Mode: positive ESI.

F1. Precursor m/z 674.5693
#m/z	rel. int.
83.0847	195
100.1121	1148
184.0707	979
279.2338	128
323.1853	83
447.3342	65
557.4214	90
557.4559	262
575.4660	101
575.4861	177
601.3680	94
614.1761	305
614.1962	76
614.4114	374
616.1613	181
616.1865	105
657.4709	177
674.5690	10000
Small ions: 100.1121 C6H14N+, 83.0847 C6H11+. Formula: undetermined. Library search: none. Eluted at 166 s.

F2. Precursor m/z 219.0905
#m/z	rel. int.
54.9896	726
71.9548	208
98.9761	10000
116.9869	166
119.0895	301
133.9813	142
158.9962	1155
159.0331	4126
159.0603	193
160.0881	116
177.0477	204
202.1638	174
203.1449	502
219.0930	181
Reads as metal adduct ion. Eluted at 160 s.

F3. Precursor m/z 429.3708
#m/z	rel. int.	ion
59.0727	98
73.0483	456
88.1116	435
102.1271	431
107.0844	88
122.0696	283
135.0827	99
137.0929	450
137.1286	150
147.0640	1098
149.1014	104
151.0790	210
159.1142	161
163.1073	109
165.0903	8751	C10H13O2+
167.0596	110
167.0739	221
205.1271	122
219.1365	190
281.2473	143
324.9792	461
324.9942	824
341.0155	6617
342.2078	237
383.3254	251
383.3456	251
411.3512	692
429.3712	10000	precursor
Ion formula probably C29H49O2+. This scan alone may not settle the call. Eluted at 283 s.

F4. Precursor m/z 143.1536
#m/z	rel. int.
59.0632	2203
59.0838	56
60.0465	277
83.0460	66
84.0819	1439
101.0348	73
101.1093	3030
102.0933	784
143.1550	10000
Ion formula probably C8H19N2+. This spectrum alone may not be enough to confirm it. Eluted at 185 s.

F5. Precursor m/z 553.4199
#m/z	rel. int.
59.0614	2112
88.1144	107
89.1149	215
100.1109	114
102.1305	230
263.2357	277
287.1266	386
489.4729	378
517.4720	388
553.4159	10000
Small ions: 59.0614 C2H7N2+. Ranked ion formulas (unconfirmed): C31H57N2O6+ (score 0.15, explains 48%). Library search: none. Eluted at 292 s.

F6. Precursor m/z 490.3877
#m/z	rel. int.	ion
55.0616	197
76.0750	116
83.0851	359	C6H11+
83.0938	106
84.0818	91
88.1111	218
100.1124	6016	C6H14N+
149.0244	101
179.1051	89
370.2261	191
391.2844	689	C24H39O4+ loss of C6H13N
407.1988	268
447.2790	211
455.3430	283
472.2699	289
473.1337	72
490.3916	10000	precursor
C30H52NO4+; most likely C30H51NO4 as [M+H]+. No structure assigned. Eluted at 165 s.

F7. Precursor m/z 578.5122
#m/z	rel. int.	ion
100.1133	307
245.2252	199
263.2374	247
265.2197	130
279.2332	378
280.2378	299
281.2433	276
291.2367	146
307.2717	199
321.2795	138
375.3372	119
391.3541	123
397.3509	153
405.3387	116
415.3594	321
417.3751	375
419.3640	210
423.3087	148
443.3532	348
449.3604	230
461.3634	616
463.3791	166
479.3738	6323
507.4533	114
525.4674	882	C36H61O2+ loss of 2 H2O + NH3
543.4746	2693	C36H63O3+ loss of H2O + NH3
560.4690	184
561.4865	10000	C36H65O4+ loss of NH3
C36H68NO4+; most likely C36H64O4 as [M+NH4]+. No structure assigned. This scan alone may not settle the call. Eluted at 261 s.
Candidates for C36H64O4 [M+NH4]+, with the chance of each: CCCCCCC1C=CC(CCCCCCCC(=O)O)C(C=CCCCCCCCC(=O)O)C1CCCCCC (0.24); CCCCCC=CCC1C(CCCCCC)C=CC(CCCCCCCC(=O)O)C1CCCCCCCC(=O)O (0.10); CCCCCC1C=CC(CCCCCCCCC(=O)O)C(C=CCCCCCCCCC(=O)O)C1CCCCC (0.06); other (0.60)

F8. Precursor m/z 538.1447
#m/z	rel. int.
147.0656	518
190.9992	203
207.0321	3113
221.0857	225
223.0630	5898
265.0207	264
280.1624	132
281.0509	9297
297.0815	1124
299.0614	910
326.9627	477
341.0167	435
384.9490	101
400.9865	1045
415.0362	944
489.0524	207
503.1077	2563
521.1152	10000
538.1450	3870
Reads as siloxane background ion. Eluted at 276 s.

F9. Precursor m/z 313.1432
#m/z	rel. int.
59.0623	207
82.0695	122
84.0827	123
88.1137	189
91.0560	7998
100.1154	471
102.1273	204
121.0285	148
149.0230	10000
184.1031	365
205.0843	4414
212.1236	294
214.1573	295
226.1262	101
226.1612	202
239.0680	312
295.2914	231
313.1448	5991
The ion is C19H21O4+. This scan alone may not settle the call. Eluted at 170 s.

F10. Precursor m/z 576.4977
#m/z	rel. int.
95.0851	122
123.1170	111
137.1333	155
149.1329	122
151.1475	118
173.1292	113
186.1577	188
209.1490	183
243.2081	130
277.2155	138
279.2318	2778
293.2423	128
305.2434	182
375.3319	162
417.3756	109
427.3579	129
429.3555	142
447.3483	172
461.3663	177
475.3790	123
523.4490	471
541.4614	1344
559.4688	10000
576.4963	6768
Ion formula probably C36H66NO4+. This scan alone may not settle the call. Eluted at 228 s.

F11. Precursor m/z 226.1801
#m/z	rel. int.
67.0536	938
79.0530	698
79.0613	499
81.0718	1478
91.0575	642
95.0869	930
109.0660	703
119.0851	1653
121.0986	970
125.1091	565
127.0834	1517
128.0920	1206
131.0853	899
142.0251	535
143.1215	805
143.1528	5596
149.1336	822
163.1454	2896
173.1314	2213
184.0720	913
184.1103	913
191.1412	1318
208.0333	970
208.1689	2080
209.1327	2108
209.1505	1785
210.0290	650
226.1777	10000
Mass differences fit H2O to 208.1689. Small ions: 149.1336 C11H17+, 67.0536 C5H7+. Formula: undetermined. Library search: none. Eluted at 178 s.

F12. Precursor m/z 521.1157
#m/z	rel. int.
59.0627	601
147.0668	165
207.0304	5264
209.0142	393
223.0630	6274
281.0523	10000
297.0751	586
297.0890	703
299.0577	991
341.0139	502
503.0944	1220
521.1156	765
Reads as siloxane background ion. Eluted at 260 s.

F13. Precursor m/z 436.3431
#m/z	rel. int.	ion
59.0633	316
71.0851	260	C5H11+
88.1149	859
100.1098	514
113.1326	656	C8H17+
137.0611	80
139.0861	242
149.0238	5439	C8H5O3+
167.0341	443	C8H7O4+
195.1250	287
261.1505	443
279.1546	1488
321.2066	123
335.1786	878
335.2214	3254	C20H31O4+
337.2082	378
349.2172	384
353.1985	966
353.2135	580
377.1285	399
391.2836	4958	C24H39O4+ loss of C2H7N
401.2990	275
401.3350	1785
418.2606	280
418.3746	140
419.3160	842	C26H43O4+ loss of NH3
419.3408	982	C26H45NO3+•
436.3430	10000	precursor
Ion formula probably C26H46NO4+. Likely class: Benzene and substituted derivatives. Eluted at 170 s.

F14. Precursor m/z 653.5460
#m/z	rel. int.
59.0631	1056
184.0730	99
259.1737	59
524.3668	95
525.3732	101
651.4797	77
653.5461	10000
Ion formula probably C38H73N2O6+. This ion alone may not settle the call. Eluted at 140 s.

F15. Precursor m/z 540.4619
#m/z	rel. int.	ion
104.1074	279
179.1375	293
184.0699	1014
185.0757	483
186.0739	261
189.1630	387
219.1796	303
223.1740	408
225.1863	349
237.1843	640	C15H25O2+
251.2014	412	C16H27O2+
327.1974	297
371.3243	579
387.3237	592
389.3533	485
423.3555	675
441.4078	316
445.4056	375
451.3983	668
459.4171	439
469.4092	2715
480.1979	1048
487.4181	2792
505.4271	10000	C32H57O4+ loss of H2O + NH3
522.3831	718
522.4308	250
523.4373	4855	C32H59O5+ loss of NH3
540.4593	4732	precursor
Ion formula probably C32H62NO5+. This scan alone may not settle the call. Eluted at 166 s.

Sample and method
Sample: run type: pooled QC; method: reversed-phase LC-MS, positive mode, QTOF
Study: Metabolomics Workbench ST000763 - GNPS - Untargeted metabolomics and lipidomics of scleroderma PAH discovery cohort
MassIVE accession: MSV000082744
